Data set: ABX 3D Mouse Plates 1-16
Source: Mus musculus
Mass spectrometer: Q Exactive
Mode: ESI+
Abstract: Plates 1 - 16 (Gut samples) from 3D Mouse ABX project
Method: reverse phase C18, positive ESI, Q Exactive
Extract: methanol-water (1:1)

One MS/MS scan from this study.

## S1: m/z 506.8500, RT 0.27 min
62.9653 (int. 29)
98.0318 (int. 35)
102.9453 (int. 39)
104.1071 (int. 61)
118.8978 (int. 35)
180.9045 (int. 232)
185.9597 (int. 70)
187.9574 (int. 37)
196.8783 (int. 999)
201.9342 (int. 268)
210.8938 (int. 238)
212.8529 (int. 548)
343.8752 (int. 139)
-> Likely inorganic or metal-containing ion.
